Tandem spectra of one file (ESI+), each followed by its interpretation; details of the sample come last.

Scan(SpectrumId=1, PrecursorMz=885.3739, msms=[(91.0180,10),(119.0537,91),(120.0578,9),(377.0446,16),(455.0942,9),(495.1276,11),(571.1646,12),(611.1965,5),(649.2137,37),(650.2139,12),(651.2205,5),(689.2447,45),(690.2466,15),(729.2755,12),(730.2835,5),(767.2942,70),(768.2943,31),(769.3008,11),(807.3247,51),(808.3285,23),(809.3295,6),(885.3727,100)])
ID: Tentative composition C42H61O20+. Another ion of the same compound would help confirm this. RT 395 s.

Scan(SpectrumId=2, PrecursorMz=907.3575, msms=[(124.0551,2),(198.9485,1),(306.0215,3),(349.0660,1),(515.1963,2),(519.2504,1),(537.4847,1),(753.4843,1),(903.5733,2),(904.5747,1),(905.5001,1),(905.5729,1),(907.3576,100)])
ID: Tentative composition C42H60NaO20+. This scan alone may not settle the call. RT 398 s.

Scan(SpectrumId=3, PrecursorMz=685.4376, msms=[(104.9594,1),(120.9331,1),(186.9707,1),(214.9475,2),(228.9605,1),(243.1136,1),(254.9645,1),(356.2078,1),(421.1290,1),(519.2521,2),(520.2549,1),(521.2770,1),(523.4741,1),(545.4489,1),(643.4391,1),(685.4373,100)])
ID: Tentative composition C42H63NaO4P+. Another ion of the same compound would help confirm this. RT 412 s.

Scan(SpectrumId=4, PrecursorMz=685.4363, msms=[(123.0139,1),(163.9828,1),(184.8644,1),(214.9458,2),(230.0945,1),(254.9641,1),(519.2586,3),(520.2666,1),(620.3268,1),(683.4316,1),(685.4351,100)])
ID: Tentative composition C42H63NaO4P+. Another ion of the same compound would help confirm this. RT 413 s.

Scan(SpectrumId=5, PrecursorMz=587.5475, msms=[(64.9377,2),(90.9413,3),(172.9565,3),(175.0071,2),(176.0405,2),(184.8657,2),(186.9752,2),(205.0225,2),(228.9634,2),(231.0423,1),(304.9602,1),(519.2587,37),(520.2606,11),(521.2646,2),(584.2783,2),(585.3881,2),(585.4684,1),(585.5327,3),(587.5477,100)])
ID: Likely inorganic or metal-containing ion. This scan alone may not settle the call. (p = 0.78). RT 418 s.

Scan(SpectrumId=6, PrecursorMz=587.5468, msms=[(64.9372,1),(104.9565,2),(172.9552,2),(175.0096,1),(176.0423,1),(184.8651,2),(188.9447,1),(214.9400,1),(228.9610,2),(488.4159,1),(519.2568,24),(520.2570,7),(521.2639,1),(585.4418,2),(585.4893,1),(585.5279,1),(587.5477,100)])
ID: Likely inorganic or metal-containing ion. This scan alone may not settle the call. (p = 0.78). RT 419 s.

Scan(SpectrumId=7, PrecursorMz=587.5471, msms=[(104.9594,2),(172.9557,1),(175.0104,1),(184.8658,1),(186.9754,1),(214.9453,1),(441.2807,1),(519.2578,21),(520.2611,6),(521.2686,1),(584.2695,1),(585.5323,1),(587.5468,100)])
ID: Likely inorganic or metal-containing ion. This scan alone may not settle the call. (p = 0.78). RT 421 s.

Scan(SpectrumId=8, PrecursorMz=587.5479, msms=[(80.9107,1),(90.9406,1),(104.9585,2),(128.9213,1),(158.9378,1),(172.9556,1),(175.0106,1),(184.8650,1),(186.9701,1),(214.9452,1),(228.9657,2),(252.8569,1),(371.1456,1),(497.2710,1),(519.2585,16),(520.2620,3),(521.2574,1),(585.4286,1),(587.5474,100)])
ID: Likely inorganic or metal-containing ion. This scan alone may not settle the call. (p = 0.78). RT 422 s.

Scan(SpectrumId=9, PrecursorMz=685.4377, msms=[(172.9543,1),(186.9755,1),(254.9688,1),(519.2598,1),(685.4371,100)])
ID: Tentative composition C42H63NaO4P+. Another ion of the same compound would help confirm this. RT 483 s.

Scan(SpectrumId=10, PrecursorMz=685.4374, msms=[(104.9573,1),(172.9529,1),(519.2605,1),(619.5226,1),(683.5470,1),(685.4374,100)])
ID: Tentative composition C42H63NaO4P+. Another ion of the same compound would help confirm this. RT 485 s.

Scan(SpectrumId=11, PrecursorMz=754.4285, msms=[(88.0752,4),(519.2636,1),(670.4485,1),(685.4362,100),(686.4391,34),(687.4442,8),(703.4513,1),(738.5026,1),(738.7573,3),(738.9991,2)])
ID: Candidate ion formulas, none certain: C37H66NNaO11P+ (score 0.08, explains 81%). RT 497 s.

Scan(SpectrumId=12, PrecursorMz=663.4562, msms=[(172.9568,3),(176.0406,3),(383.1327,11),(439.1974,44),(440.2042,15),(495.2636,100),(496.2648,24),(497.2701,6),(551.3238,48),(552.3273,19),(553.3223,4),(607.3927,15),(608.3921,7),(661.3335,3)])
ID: Tentative composition C42H64O4P+. This spectrum alone may not be enough to confirm it. RT 506 s.

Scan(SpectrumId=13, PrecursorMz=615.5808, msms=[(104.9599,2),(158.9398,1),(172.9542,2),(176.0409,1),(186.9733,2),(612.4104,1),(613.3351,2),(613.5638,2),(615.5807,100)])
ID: Likely inorganic or metal-containing ion. (p = 0.80). RT 534 s.

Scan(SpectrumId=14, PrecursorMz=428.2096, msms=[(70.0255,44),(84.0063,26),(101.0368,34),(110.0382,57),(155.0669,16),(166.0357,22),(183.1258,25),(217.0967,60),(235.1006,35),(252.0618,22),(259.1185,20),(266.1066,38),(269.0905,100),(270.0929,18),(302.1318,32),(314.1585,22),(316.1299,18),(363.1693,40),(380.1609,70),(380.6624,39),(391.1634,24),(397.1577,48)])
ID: Likely calcium adduct ion: CaC17H39NO6Cl+. (p = 0.59). RT 566 s.

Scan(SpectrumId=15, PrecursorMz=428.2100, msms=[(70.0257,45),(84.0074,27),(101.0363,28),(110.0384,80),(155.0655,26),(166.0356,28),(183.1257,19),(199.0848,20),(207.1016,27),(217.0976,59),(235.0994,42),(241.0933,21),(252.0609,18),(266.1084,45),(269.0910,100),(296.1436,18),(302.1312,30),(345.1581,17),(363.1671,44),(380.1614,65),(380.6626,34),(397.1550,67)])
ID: Likely calcium adduct ion: CaC17H39NO6Cl+. (p = 0.59). RT 566 s.

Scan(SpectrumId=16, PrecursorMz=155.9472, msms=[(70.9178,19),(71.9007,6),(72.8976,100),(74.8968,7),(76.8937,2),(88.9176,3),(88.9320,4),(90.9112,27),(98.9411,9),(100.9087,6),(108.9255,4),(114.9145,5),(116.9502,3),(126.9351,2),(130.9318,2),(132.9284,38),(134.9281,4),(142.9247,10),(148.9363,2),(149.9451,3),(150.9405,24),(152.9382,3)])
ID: Likely inorganic or metal-containing ion. (p = 0.80). RT 568 s.

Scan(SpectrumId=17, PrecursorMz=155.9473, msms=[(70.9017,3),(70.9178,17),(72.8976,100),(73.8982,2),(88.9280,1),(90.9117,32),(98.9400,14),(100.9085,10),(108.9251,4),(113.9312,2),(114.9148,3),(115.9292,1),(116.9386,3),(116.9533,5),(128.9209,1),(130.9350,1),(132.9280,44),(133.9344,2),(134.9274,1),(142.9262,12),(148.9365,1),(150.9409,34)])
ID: Likely inorganic or metal-containing ion. (p = 0.80). RT 570 s.

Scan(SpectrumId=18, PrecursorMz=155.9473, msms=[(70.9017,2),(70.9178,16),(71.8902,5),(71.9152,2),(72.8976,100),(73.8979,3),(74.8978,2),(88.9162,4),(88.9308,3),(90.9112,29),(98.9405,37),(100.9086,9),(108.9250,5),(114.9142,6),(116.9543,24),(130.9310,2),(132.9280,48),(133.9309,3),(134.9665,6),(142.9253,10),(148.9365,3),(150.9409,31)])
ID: Likely inorganic or metal-containing ion. (p = 0.80). RT 574 s.

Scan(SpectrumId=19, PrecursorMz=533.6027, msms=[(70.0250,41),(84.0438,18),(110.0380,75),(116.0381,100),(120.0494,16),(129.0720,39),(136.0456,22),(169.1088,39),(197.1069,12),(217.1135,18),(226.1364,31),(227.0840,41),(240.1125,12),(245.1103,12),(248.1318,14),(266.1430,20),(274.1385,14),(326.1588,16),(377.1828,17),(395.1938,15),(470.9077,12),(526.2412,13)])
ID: Low-mass fragments fit 84.0438 C4H6NO+. RT 577 s.

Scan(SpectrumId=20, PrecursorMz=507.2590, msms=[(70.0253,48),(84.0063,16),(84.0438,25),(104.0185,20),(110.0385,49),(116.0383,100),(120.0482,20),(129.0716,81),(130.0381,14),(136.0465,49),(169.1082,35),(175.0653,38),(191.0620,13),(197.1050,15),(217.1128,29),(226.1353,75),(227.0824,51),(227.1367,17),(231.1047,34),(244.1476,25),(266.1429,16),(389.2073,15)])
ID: Low-mass fragments fit 169.1082 C7H13N4O+, 84.0438 C4H6NO+. RT 580 s.

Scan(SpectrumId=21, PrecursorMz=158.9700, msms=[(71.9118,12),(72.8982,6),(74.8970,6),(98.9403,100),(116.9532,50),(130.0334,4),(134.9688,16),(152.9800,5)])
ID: Likely inorganic or metal-containing ion. (p = 0.80). RT 582 s.

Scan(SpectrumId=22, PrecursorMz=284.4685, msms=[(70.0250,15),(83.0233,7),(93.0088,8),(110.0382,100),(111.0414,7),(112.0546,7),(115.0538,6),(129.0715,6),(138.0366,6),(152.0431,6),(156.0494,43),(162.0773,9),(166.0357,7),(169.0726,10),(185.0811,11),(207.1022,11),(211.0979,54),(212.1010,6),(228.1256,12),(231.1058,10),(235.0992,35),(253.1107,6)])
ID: Low-mass fragments fit 83.0233 C3H3N2O+. RT 583 s.

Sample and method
Species: Paenibacillus
Instrument: impact HD
Sample: treatment: coffee extract; material: bacterial culture extract; time: 48 h; medium: BHI
Dataset: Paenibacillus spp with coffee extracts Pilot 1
